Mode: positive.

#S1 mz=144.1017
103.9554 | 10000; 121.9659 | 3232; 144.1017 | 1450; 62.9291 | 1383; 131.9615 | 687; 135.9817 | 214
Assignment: Ion formula probably C7H14NO2+. Some main peaks are unassigned, so the spectrum may be mixed. Eluted at 14.0 min.

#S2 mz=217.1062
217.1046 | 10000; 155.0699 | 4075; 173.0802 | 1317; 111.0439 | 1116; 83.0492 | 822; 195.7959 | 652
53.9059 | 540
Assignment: Small ions: 155.0699 C8H11O3+, 111.0439 C6H7O2+, 83.0492 C5H7O+. Tentative formulas, best first: C10H17O5+ (77% of fragment height). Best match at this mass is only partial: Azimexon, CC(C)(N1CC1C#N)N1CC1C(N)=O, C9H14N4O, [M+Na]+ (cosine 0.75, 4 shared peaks). Eluted at 14.0 min.

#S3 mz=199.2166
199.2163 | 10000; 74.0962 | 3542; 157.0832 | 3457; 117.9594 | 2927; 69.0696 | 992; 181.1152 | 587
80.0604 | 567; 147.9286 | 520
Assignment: Ion formula C12H27N2+; adduct and structure open. Eluted at 14.1 min.

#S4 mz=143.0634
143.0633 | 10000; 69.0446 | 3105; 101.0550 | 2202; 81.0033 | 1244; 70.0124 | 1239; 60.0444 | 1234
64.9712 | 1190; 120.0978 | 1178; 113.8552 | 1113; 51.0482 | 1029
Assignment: Ion formula probably C6H11N2S+. Eluted at 14.1 min.

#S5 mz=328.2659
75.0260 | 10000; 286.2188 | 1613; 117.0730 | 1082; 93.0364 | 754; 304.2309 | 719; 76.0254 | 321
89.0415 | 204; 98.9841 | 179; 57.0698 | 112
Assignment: Mass differences fit C3H6 to 286.2188. Tentative formulas, best first: C19H38NOS+ (79% of fragment height). Eluted at 14.1 min.

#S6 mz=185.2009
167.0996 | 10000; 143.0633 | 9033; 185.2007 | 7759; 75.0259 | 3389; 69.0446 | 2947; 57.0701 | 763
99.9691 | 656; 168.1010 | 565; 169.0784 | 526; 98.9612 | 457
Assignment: Small ions: 57.0701 C4H9+. Eluted at 14.1 min.

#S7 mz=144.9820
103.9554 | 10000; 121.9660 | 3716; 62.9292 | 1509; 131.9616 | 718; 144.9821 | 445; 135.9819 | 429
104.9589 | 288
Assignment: Likely inorganic or metal-containing ion. Eluted at 14.1 min.

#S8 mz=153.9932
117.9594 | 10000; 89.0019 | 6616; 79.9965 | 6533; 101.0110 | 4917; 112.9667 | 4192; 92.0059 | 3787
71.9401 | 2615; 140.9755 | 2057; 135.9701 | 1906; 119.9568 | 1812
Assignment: Likely inorganic or metal-containing ion. A better scan would help confirm this. Eluted at 14.2 min.

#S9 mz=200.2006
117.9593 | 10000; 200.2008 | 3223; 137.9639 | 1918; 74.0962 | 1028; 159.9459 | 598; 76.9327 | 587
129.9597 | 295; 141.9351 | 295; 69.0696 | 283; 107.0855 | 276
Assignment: Likely inorganic or metal-containing ion. Eluted at 14.2 min.

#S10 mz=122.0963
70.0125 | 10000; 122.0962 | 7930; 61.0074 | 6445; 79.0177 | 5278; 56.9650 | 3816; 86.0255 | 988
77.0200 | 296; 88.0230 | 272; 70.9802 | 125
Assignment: Ion formula probably C8H12N+. A better scan would help confirm this. Some main peaks are unassigned, so the spectrum may be mixed. Eluted at 14.2 min.

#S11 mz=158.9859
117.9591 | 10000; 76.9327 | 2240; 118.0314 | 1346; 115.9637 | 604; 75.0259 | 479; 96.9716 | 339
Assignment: Likely inorganic or metal-containing ion. Eluted at 14.2 min.

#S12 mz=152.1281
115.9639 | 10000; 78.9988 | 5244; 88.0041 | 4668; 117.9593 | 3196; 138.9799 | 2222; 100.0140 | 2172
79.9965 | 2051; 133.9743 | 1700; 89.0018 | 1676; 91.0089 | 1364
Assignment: Ion formula C6H18NO3+; adduct and structure open. Some main peaks are unassigned, so the spectrum may be mixed. Eluted at 14.2 min.

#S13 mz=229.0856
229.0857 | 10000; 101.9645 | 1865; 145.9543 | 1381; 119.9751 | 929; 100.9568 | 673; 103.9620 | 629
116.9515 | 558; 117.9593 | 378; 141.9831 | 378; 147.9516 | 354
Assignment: Ion formula C14H13O3+; adduct and structure open. A better scan would help confirm this. Eluted at 14.3 min.

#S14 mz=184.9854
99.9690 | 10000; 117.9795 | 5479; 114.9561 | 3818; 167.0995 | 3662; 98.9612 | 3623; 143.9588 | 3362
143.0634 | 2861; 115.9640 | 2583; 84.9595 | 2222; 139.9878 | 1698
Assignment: Likely inorganic or metal-containing ion. Eluted at 14.3 min.

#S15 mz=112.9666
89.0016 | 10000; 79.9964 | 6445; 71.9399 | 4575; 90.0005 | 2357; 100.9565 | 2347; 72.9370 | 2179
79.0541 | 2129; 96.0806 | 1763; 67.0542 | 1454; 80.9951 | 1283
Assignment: No annotation. Eluted at 14.3 min.

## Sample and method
The study covers: Aspergillaceae sp., Meruliaceae sp.
Acquired on: Q Exactive Plus
Extract: ethanol swab extract
Method: reverse phase LC-MS/MS, Q Exactive Plus
Material: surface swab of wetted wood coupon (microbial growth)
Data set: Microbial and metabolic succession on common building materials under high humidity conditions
